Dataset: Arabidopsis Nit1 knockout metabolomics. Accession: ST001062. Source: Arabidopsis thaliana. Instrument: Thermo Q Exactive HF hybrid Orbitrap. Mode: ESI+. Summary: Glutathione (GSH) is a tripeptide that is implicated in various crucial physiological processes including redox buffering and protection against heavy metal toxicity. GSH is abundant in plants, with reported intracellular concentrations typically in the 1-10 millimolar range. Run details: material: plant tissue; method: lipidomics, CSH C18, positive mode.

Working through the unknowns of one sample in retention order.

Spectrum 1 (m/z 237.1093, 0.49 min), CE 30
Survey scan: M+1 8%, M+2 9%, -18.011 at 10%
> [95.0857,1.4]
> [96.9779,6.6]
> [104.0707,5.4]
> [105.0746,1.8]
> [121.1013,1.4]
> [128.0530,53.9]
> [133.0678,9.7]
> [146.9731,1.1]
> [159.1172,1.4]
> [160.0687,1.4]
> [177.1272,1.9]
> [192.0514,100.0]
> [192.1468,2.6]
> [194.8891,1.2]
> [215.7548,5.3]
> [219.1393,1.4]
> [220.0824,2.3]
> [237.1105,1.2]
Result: Tentatively 7-Methylsulfinylheptyl isothiocyanate, C[S+]([O-])CCCCCCCN=C=S (C9H17NOS2, [M+NH4]+). This ion alone may not settle the call.
Annotated peaks: m/z 96.9779 CH5OS2+; m/z 128.0530 C6H10NS+; m/z 133.0678 C6H13OS+; m/z 192.0514 C7H14NOS2+ loss of C2H7N; m/z 237.1105 C9H21N2OS2+ precursor

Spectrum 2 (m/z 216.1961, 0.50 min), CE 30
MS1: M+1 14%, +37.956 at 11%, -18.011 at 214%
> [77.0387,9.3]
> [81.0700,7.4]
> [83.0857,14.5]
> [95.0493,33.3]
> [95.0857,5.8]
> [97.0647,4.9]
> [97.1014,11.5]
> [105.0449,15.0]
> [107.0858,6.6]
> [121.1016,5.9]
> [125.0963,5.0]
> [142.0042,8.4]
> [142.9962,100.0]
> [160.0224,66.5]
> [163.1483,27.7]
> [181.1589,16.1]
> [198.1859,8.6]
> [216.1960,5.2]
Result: Tentative composition C12H26NO2+. Some main peaks are unassigned, so the spectrum may be mixed.

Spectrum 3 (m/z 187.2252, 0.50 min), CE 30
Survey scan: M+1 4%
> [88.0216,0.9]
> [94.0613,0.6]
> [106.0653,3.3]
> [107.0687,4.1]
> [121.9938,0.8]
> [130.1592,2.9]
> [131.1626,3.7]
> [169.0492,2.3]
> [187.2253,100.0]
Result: Composition C12H28N+; not identified further. What was isolated is the M+1 isotope of that ion.

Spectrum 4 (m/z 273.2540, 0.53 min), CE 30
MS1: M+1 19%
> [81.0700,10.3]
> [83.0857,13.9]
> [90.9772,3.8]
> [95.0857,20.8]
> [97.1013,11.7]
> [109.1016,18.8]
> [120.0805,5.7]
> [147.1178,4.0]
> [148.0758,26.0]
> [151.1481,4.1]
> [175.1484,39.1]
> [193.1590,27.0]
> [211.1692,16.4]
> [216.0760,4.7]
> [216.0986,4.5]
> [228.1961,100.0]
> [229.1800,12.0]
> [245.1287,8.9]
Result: Tentative composition C15H33N2O2+. This ion alone may not settle the call.
Annotated peaks: m/z 81.0700 C6H9+; m/z 83.0857 C6H11+; m/z 95.0857 C7H11+; m/z 97.1013 C7H13+; m/z 109.1016 C8H13+; m/z 120.0805 C8H10N+; m/z 147.1178 C11H15+; m/z 228.1961 C13H26NO2+ loss of C2H7N

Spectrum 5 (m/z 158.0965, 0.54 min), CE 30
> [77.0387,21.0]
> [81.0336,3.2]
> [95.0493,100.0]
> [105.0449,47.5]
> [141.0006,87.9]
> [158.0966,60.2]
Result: By mass alone: 77.0387 C6H5+. The spectrum may be mixed.

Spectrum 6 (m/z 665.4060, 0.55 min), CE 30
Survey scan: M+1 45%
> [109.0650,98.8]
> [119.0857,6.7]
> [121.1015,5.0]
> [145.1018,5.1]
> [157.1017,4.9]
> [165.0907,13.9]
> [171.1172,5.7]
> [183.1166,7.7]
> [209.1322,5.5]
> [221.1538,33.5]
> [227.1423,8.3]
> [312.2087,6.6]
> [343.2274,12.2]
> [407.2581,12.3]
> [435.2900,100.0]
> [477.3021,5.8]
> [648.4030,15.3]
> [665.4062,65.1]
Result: Tentative composition C40H57O8+.
Annotated peaks: m/z 109.0650 C7H9O+; m/z 119.0857 C9H11+; m/z 145.1018 C11H13+; m/z 157.1017 C12H13+; m/z 165.0907 C10H13O2+; m/z 171.1172 C13H15+; m/z 183.1166 C14H15+; m/z 209.1322 C16H17+; m/z 221.1538 C14H21O2+; m/z 343.2274 C22H31O3+; m/z 407.2581 C27H35O3+; m/z 435.2900 C29H39O3+; m/z 477.3021 C31H41O4+; m/z 648.4030 C40H56O7+•; m/z 665.4062 C40H57O8+ precursor

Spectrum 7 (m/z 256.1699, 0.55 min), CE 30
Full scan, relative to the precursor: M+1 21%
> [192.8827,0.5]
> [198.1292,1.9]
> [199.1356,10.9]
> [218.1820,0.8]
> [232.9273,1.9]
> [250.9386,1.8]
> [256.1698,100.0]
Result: Tentative formulas, best first: C17H22NO+ (score 0.70, explains 37%). If right, neutral C17H21NO, [M+H]+.

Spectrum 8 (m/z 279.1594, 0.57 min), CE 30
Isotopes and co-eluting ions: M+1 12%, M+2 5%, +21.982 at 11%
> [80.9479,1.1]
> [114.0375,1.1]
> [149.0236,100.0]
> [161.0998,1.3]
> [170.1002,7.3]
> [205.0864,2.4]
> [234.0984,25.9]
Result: Tentatively Dibutyl phthalate, CCCCOC(=O)c1ccccc1C(=O)OCCCC or a related isomer (C16H22O4, [M+H]+).
Ranked candidates for C16H22O4 [M+H]+: Dibutyl phthalate, CCCCOC(=O)c1ccccc1C(=O)OCCCC: 56%; Diisobutyl phthalate, CC(C)COC(=O)c1ccccc1C(=O)OCC(C)C: 4%; other: 40%
Annotated peaks: m/z 149.0236 C8H5O3+

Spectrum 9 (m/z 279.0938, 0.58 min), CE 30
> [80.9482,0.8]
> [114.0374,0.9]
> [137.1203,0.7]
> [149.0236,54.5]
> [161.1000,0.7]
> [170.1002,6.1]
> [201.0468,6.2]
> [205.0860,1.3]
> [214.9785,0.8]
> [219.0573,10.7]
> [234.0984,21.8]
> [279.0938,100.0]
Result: Composition C18H16OP+; not identified further. The spectrum may be mixed.

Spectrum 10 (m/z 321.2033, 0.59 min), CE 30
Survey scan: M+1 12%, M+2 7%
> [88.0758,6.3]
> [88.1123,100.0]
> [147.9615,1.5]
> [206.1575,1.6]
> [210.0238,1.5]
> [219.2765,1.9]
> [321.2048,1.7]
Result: Tentative formulas, best first: C15H33N2OS2+ (score 0.84, explains 78%). If right, neutral C15H32N2OS2, [M+H]+. Assuming C15H33N2OS2+: fragment formulas: 88.1123 C5H14N+, 88.0758 C4H10NO+.

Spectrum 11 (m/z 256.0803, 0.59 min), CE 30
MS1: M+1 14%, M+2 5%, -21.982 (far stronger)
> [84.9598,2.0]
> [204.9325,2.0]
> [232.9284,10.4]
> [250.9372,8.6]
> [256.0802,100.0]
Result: Composition C10H19NNaOS2+; not identified further. This ion alone may not settle the call.

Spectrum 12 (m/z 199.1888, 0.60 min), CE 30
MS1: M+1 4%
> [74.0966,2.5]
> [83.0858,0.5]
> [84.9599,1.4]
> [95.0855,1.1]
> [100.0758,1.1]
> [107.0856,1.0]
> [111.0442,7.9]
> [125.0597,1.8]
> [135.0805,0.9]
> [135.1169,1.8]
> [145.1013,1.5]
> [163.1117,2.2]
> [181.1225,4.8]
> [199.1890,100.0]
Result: Composition C12H24NO+; not identified further. What was isolated is the M+1 isotope of that ion.

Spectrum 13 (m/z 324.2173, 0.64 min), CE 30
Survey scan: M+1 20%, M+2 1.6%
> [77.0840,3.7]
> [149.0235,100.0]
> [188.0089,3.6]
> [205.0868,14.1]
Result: Tentative composition C18H30NO4+. Likely class: Benzene and substituted derivatives.
Ranked candidates for C18H26O4 [M+NH4]+: Dipentyl phthalate, CCCCCOC(=O)c1ccccc1C(=O)OCCCCC: 10%; other: 90%
Annotated peaks: m/z 149.0235 C8H5O3+

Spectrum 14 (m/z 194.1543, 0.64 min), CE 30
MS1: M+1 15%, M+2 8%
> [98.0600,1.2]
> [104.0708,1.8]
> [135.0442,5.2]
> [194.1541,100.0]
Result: Tentative composition C12H20NO+. This ion alone may not settle the call.

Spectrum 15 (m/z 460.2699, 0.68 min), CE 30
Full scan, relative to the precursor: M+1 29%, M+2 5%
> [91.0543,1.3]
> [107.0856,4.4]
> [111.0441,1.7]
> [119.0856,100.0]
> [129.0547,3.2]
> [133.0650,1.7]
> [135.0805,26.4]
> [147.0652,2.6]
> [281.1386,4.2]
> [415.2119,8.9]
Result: Tentative composition C26H38NO6+. A better scan would help confirm this.
Annotated peaks: m/z 107.0856 C8H11+; m/z 119.0856 C9H11+; m/z 135.0805 C9H11O+; m/z 281.1386 C15H21O5+; m/z 415.2119 C24H31O6+ loss of C2H7N

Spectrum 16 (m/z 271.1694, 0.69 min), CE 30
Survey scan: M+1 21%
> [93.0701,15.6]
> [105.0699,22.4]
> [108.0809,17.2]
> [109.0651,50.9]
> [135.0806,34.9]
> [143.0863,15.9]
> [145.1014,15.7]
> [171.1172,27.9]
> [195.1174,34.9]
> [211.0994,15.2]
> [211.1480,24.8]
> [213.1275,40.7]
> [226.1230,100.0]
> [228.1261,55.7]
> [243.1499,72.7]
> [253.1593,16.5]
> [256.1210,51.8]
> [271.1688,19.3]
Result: Tentative composition C18H23O2+.

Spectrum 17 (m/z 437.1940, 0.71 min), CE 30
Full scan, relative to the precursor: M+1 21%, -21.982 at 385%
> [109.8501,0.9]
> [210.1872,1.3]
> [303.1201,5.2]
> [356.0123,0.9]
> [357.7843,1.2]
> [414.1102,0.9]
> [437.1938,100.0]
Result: Tentative composition C24H30NaO6+. A better scan would help confirm this.

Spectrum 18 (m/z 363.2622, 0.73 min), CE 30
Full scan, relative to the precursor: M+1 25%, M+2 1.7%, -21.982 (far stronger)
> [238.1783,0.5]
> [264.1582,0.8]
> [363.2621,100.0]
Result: [M+Na]+ of C19H36N2O3; probably CUDA (internal standard), O=C(O)CCCCCCCCCCCNC(=O)NC1CCCCC1 or a near isomer.
Ranked candidates for C19H36N2O3 [M+Na]+: CUDA (internal standard), O=C(O)CCCCCCCCCCCNC(=O)NC1CCCCC1: 30%; methyl 11-(cyclohexylcarbamoylamino)undecanoate, COC(=O)CCCCCCCCCCNC(=O)NC1CCCCC1: 6%; other: 64%
Annotated peaks: m/z 238.1783 C12H25NNaO2+; m/z 264.1582 C13H23NNaO3+ loss of C6H13N; m/z 363.2621 C19H36N2NaO3+ precursor

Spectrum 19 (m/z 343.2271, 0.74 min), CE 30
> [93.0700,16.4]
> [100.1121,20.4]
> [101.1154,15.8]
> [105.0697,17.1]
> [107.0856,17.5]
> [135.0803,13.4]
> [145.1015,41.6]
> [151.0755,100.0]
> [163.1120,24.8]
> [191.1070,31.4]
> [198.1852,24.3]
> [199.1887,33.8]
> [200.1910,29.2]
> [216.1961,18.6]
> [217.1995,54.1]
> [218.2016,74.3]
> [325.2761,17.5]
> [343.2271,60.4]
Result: Tentative composition C22H31O3+. The spectrum may be mixed.

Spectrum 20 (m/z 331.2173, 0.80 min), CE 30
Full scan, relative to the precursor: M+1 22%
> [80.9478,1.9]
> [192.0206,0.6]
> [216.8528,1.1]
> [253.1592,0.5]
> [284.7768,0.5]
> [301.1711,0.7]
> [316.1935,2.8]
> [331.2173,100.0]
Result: Tentatively Leucomalachite green, CN(C)c1ccc(C(c2ccccc2)c2ccc(N(C)C)cc2)cc1 (C23H26N2, [M+H]+).

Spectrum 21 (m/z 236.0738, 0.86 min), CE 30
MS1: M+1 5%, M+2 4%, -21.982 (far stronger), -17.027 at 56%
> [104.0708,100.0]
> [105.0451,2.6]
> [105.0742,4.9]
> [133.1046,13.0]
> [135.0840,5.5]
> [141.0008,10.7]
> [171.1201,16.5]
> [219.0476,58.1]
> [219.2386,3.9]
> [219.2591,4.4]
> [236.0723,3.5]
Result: Tentative composition C12H14NO2S+. This ion alone may not settle the call.
Annotated peaks: m/z 141.0008 C6H5O2S+ loss of C6H9N; m/z 219.0476 C12H11O2S+ loss of NH3; m/z 236.0723 C12H14NO2S+ precursor

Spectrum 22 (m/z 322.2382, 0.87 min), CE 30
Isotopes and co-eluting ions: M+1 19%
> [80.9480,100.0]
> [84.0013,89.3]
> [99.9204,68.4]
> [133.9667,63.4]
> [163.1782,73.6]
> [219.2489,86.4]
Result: Tentative composition C19H32NO3+. Some main peaks are unassigned, so the spectrum may be mixed.

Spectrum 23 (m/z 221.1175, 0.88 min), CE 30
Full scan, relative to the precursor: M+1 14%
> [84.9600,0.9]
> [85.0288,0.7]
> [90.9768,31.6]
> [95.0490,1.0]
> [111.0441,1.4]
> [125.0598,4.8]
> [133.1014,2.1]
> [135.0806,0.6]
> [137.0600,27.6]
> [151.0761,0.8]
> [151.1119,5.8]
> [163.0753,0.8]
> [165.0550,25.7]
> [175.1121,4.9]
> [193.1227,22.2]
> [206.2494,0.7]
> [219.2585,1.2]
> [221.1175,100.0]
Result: Composition C13H17O3+; not identified further.
Annotated peaks: m/z 111.0441 C6H7O2+; m/z 125.0598 C7H9O2+ loss of C6H8O; m/z 133.1014 C10H13+ loss of C3H4O3; m/z 137.0600 C8H9O2+ loss of C5H8O; m/z 151.1119 C10H15O+ loss of C3H2O2; m/z 165.0550 C9H9O3+ loss of C4H8; m/z 175.1121 C12H15O+ loss of CH2O2; m/z 193.1227 C12H17O2+ loss of CO; m/z 221.1175 C13H17O3+ precursor

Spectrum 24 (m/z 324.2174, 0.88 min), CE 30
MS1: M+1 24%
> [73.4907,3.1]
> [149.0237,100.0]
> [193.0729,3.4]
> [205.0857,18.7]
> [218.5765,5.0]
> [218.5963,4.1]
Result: Composition C18H30NO4+; not identified further.
Annotated peaks: m/z 149.0237 C8H5O3+

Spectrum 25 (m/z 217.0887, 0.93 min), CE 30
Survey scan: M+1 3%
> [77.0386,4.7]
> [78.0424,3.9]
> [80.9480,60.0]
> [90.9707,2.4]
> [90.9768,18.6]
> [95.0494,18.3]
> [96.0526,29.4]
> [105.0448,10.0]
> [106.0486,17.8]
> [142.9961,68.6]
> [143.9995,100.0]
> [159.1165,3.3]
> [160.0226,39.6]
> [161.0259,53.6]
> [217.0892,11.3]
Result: Losses from the precursor: C4H8 to 161.0259. By mass alone: 95.0494 C6H7O+.
